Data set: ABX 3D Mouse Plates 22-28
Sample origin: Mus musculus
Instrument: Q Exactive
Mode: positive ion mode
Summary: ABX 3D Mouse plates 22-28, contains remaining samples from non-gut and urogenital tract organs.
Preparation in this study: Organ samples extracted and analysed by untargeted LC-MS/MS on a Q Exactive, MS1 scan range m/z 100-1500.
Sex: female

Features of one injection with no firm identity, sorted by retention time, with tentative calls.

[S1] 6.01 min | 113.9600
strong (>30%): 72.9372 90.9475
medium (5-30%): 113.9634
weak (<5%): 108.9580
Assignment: Reads as inorganic or metal-containing ion. Confidence 0.80.

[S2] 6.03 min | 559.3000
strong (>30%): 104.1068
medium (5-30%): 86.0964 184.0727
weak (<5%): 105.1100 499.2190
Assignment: Fragments with one fitting formula: 104.1068 C5H14NO+, 86.0964 C5H12N+. Often a marker: 104.1068 (choline); isomers are possible. Formula candidates: C30H43N2O8+, score 0.42. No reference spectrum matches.

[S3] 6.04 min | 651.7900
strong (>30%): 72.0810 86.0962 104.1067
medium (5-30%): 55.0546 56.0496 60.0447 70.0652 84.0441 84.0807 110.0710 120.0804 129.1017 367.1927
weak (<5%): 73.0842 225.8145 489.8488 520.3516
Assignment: Fragments with one fitting formula: 129.1017 C6H13N2O+, 120.0804 C8H10N+, 110.0710 C5H8N3+, 104.1067 C5H14NO+, 86.0962 C5H12N+, 84.0807 C5H10N+, 84.0441 C4H6NO+, 72.0810 C4H10N+, 70.0652 C4H8N+, 60.0447 C2H6NO+, 56.0496 C3H6N+, 55.0546 C4H7+. Often a marker: 120.0804 (phenylalanine immonium), 110.0710 (histidine immonium), 104.1067 (choline); isomers are possible. No confident formula. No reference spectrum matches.

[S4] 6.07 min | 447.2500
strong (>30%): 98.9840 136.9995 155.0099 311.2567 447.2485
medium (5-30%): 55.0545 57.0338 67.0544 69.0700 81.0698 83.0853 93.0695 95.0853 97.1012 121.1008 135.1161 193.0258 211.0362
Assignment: Tentative composition C22H40O7P+. A better scan would help confirm this. Confidence 0.75.
Assigned peaks: 447.2485: precursor | 311.2567: C19H35O3+ | 211.0362: C6H12O6P+ | 193.0258: C6H10O5P+ | 155.0099: C3H8O5P+ | 136.9995: C3H6O4P+ | 135.1161: C10H15+ | 121.1008: C9H13+ | 98.9840: H4O4P+ | 97.1012: C7H13+ | 95.0853: C7H11+ | 93.0695: C7H9+ | 83.0853: C6H11+ | 81.0698: C6H9+ | 69.0700: C5H9+ | 67.0544: C5H7+ | 57.0338: C3H5O+ | 55.0545: C4H7+

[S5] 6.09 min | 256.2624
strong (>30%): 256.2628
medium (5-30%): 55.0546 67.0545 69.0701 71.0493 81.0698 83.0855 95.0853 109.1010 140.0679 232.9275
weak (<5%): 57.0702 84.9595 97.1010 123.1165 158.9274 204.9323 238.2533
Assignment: Composition C16H34NO+; not identified further. Confidence 1.00.
Candidates for C16H33NO [M+H]+, with the chance of each: 30% 2-aminohexadec-3-en-1-ol, CCCCCCCCCCCCC=CC(N)CO | 14% 1-aminohexadecan-2-one, CCCCCCCCCCCCCCC(=O)CN | 56% not listed
Assigned peaks: 256.2628: precursor | 238.2533: C16H32N+ loss of H2O | 123.1165: C9H15+ | 109.1010: C8H13+ | 97.1010: C7H13+ | 95.0853: C7H11+ | 83.0855: C6H11+ | 81.0698: C6H9+ | 71.0493: C4H7O+ | 69.0701: C5H9+ | 67.0545: C5H7+ | 57.0702: C4H9+ | 55.0546: C4H7+

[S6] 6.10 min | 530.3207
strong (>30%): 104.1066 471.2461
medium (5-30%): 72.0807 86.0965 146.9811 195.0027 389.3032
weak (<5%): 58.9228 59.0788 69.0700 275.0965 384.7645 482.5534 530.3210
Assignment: A weak lead: LPC 17:1, C25H50NO7P, [M+Na]+. Confidence 0.64.
Assigned peaks: 530.3210: precursor | 471.2461: C22H41NaO7P+ loss of C3H9N | 389.3032: C23H42NaO3+ | 195.0027: C3H9NaO6P+ | 146.9811: C2H5NaO4P+ | 104.1066: C5H14NO+ | 86.0965: C5H12N+ | 72.0807: C4H10N+

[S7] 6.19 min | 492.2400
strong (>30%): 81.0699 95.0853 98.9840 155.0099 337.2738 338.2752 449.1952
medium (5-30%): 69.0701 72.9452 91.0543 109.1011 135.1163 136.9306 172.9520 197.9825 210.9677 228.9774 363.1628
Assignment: Fragments with one fitting formula: 135.1163 C10H15+, 109.1011 C8H13+, 95.0853 C7H11+, 91.0543 C7H7+, 81.0699 C6H9+, 69.0701 C5H9+. No confident formula. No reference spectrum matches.

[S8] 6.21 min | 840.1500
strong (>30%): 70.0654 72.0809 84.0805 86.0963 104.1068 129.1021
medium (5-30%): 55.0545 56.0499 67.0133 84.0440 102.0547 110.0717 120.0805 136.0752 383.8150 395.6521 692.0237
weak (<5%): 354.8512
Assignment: Fragments with one fitting formula: 136.0752 C8H10NO+, 129.1021 C6H13N2O+, 120.0805 C8H10N+, 104.1068 C5H14NO+, 102.0547 C4H8NO2+, 86.0963 C5H12N+, 84.0805 C5H10N+, 84.0440 C4H6NO+, 72.0809 C4H10N+, 70.0654 C4H8N+, 56.0499 C3H6N+, 55.0545 C4H7+. Often a marker: 120.0805 (phenylalanine immonium), 104.1068 (choline), 86.0963 (leucine or isoleucine immonium); isomers are possible. No confident formula. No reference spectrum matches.

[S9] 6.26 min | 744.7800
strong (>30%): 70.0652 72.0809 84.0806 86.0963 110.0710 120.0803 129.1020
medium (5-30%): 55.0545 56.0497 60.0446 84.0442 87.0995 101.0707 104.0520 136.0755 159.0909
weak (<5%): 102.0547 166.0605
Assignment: Fragments with one fitting formula: 159.0909 C10H11N2+, 136.0755 C8H10NO+, 129.1020 C6H13N2O+, 120.0803 C8H10N+, 110.0710 C5H8N3+, 101.0707 C4H9N2O+, 86.0963 C5H12N+, 84.0806 C5H10N+, 84.0442 C4H6NO+, 72.0809 C4H10N+, 70.0652 C4H8N+, 60.0446 C2H6NO+, 56.0497 C3H6N+, 55.0545 C4H7+. Often a marker: 136.0755 (tyrosine immonium), 120.0803 (phenylalanine immonium), 110.0710 (histidine immonium); isomers are possible. No confident formula. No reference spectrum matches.

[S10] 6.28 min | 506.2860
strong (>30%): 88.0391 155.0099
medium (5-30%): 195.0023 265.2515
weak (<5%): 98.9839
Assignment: Tentative composition C24H45NO8P+. Another ion of the same compound would help confirm this. Confidence 0.82.
Assigned peaks: 265.2515: C18H33O+ | 155.0099: C3H8O5P+ | 98.9839: H4O4P+ | 88.0391: C3H6NO2+

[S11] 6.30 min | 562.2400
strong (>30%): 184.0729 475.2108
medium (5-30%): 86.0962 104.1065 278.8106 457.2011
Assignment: Fragments with one fitting formula: 104.1065 C5H14NO+, 86.0962 C5H12N+. Formula candidates: C30H37NNaO8+, score 0.15. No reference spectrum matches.

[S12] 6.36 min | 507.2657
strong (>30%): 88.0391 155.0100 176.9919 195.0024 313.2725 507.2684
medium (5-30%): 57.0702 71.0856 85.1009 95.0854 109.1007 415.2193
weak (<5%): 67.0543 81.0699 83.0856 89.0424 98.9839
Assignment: Tentative composition C22H45NaO9P+. Confidence 0.62.
Assigned peaks: 507.2684: precursor | 313.2725: C19H37O3+ | 195.0024: C3H9NaO6P+ | 176.9919: C3H7NaO5P+ | 109.1007: C8H13+ | 95.0854: C7H11+ | 85.1009: C6H13+ | 71.0856: C5H11+ | 57.0702: C4H9+

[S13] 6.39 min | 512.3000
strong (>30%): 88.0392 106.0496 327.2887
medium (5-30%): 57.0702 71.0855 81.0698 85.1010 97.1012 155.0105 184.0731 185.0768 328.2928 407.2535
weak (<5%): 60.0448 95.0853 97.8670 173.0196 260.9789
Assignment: Fragments with one fitting formula: 106.0496 C3H8NO3+, 97.1012 C7H13+, 88.0392 C3H6NO2+, 85.1010 C6H13+, 81.0698 C6H9+, 71.0855 C5H11+, 57.0702 C4H9+. No confident formula. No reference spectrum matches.

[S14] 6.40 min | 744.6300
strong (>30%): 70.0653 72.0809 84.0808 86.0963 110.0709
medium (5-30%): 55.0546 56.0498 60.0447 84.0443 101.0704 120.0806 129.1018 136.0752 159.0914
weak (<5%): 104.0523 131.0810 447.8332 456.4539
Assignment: Fragments with one fitting formula: 159.0914 C10H11N2+, 136.0752 C8H10NO+, 129.1018 C6H13N2O+, 120.0806 C8H10N+, 110.0709 C5H8N3+, 101.0704 C4H9N2O+, 86.0963 C5H12N+, 84.0808 C5H10N+, 84.0443 C4H6NO+, 72.0809 C4H10N+, 70.0653 C4H8N+, 60.0447 C2H6NO+, 56.0498 C3H6N+, 55.0546 C4H7+. Often a marker: 136.0752 (tyrosine immonium), 120.0806 (phenylalanine immonium), 110.0709 (histidine immonium); isomers are possible. No confident formula. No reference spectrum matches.

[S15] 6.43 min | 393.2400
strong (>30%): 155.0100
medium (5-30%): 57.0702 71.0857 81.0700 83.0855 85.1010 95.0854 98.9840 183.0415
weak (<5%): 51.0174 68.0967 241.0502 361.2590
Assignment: Tentative composition C19H38O6P+. Confidence 0.84.
Candidates for C19H37O6P [M+H]+, with the chance of each: 14% CPA(16:0/0:0), CCCCCCCCCCCCCCCC(=O)OCC1COP(=O)(O)O1 | 86% not listed
Assigned peaks: 183.0415: C5H12O5P+ | 155.0100: C3H8O5P+ | 98.9840: H4O4P+ | 95.0854: C7H11+ | 85.1010: C6H13+ | 83.0855: C6H11+ | 81.0700: C6H9+ | 71.0857: C5H11+ | 57.0702: C4H9+

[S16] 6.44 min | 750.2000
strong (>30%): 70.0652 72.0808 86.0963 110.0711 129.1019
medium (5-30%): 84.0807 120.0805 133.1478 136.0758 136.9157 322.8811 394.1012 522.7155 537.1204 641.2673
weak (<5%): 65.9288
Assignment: Fragments with one fitting formula: 136.0758 C8H10NO+, 129.1019 C6H13N2O+, 120.0805 C8H10N+, 110.0711 C5H8N3+, 86.0963 C5H12N+, 84.0807 C5H10N+, 72.0808 C4H10N+, 70.0652 C4H8N+. Often a marker: 120.0805 (phenylalanine immonium), 110.0711 (histidine immonium), 86.0963 (leucine or isoleucine immonium); isomers are possible. Formula candidates: C36H33N5NaO12+, score 0.11. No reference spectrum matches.

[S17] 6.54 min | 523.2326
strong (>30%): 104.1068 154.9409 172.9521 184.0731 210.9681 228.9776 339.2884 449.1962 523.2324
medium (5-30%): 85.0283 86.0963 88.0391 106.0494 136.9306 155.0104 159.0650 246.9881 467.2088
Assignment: Fragments with one fitting formula: 159.0650 C7H11O4+, 106.0494 C3H8NO3+, 104.1068 C5H14NO+, 88.0391 C3H6NO2+, 86.0963 C5H12N+, 85.0283 C4H5O2+. Often a marker: 104.1068 (choline); isomers are possible. No confident formula. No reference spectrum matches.

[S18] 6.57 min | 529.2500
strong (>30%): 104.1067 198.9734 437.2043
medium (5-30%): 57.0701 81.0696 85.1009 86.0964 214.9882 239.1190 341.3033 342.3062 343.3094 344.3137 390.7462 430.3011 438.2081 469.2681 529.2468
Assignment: Fragments with one fitting formula: 104.1067 C5H14NO+, 86.0964 C5H12N+, 85.1009 C6H13+, 81.0696 C6H9+, 57.0701 C4H9+. Often a marker: 104.1067 (choline); isomers are possible. No confident formula. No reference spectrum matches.

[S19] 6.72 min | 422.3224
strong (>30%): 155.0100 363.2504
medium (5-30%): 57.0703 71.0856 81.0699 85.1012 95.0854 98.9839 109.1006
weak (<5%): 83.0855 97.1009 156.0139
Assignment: Composition C23H45NNaO4+; not identified further. Likely class: Fatty Acyls. Confidence 0.96.
Assigned peaks: 363.2504: C20H36NaO4+ loss of C3H9N | 109.1006: C8H13+ | 97.1009: C7H13+ | 95.0854: C7H11+ | 85.1012: C6H13+ | 81.0699: C6H9+ | 71.0856: C5H11+ | 57.0703: C4H9+

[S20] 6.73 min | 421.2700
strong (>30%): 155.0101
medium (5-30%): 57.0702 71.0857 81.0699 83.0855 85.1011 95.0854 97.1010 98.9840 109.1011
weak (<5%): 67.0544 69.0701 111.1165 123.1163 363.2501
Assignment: Tentative composition C23H42KO4+. Another ion of the same compound would help confirm this. Confidence 0.89.
Assigned peaks: 155.0101: C5H8KO3+ | 123.1163: C9H15+ | 109.1011: C8H13+ | 98.9840: C2H4KO2+ | 97.1010: C7H13+ | 95.0854: C7H11+ | 85.1011: C6H13+ | 83.0855: C6H11+ | 81.0699: C6H9+ | 71.0857: C5H11+ | 67.0544: C5H7+ | 57.0702: C4H9+

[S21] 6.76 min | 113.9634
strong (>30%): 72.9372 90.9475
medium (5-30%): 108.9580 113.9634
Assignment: Reads as inorganic or metal-containing ion. Confidence 0.80.

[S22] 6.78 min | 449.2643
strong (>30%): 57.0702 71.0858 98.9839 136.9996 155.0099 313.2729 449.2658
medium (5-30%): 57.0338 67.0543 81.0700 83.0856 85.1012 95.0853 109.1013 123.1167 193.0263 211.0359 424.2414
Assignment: Fragments with one fitting formula: 123.1167 C9H15+, 109.1013 C8H13+, 95.0853 C7H11+, 85.1012 C6H13+, 83.0856 C6H11+, 81.0700 C6H9+, 71.0858 C5H11+, 67.0543 C5H7+, 57.0702 C4H9+, 57.0338 C3H5O+. Formula candidates: C22H42O7P+, score 0.37. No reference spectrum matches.

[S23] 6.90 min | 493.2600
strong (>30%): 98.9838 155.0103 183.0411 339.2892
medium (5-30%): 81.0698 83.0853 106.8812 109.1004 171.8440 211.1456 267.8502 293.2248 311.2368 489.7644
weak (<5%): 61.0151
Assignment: Fragments with one fitting formula: 109.1004 C8H13+, 83.0853 C6H11+, 81.0698 C6H9+. No confident formula. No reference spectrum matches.

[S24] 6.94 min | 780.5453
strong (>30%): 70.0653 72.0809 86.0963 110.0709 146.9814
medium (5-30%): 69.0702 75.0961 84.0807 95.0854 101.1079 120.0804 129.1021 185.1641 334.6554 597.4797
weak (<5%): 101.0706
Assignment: Fragments with one fitting formula: 129.1021 C6H13N2O+, 120.0804 C8H10N+, 110.0709 C5H8N3+, 95.0854 C7H11+, 86.0963 C5H12N+, 84.0807 C5H10N+, 72.0809 C4H10N+, 70.0653 C4H8N+, 69.0702 C5H9+. Often a marker: 120.0804 (phenylalanine immonium), 110.0709 (histidine immonium), 86.0963 (leucine or isoleucine immonium); isomers are possible. No confident formula. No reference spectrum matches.

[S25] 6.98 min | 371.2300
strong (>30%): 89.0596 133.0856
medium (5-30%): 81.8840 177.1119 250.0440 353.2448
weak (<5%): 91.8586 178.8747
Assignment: Fragments with one fitting formula: 133.0856 C6H13O3+, 89.0596 C4H9O2+. Often a marker: 133.0856 (polyethylene glycol unit), 89.0596 (polyethylene glycol unit); isomers are possible. No confident formula. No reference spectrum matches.
